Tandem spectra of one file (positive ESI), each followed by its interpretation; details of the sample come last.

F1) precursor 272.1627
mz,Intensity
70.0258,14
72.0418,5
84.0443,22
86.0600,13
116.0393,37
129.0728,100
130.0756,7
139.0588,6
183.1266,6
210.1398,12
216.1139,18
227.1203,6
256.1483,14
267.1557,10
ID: By mass alone: 86.0600 C4H8NO+, 84.0443 C4H6NO+. No confident formula. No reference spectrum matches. It comes off at 130 s.

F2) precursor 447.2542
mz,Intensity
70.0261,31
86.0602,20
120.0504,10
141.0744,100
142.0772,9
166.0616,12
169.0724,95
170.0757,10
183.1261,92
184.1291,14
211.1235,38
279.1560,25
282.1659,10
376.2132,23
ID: By mass alone: 169.0724 C6H9N4O2+, 86.0602 C4H8NO+. No confident formula. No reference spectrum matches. It comes off at 180 s.

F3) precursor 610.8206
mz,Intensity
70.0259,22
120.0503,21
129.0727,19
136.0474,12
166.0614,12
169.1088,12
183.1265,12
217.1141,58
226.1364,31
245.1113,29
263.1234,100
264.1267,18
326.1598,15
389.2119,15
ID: By mass alone: 169.1088 C7H13N4O+. No confident formula. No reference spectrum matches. It comes off at 192 s.

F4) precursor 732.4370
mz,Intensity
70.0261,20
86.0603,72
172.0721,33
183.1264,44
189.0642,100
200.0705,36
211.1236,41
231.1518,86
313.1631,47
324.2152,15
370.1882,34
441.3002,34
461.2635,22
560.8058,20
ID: By mass alone: 86.0603 C4H8NO+. No confident formula. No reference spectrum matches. It comes off at 234 s.

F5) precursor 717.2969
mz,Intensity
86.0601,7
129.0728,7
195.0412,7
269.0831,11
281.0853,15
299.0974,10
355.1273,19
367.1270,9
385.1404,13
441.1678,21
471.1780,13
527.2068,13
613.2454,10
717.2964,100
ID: By mass alone: 86.0601 C4H8NO+. No confident formula. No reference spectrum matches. It comes off at 243 s.

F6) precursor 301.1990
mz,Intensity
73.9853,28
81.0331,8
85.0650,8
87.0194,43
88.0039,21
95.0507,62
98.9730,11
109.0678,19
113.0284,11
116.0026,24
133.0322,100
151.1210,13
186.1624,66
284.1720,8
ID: By mass alone: 85.0650 C5H9O+, 81.0331 C5H5O+. No confident formula. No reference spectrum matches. It comes off at 247 s.

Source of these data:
Species named by the depositors: Skin microbe isolates
Acquired on: impact HD
Preparation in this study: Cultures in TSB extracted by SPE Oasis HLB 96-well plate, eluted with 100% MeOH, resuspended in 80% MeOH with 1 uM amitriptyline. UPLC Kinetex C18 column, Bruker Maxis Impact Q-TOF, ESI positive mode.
This injection: medium: TSB; setting: human skin isolate; material: culture extract of skin isolate; extract: SPE HLB, 100% MeOH elution
Project: Human Skin Microbiome Isolates
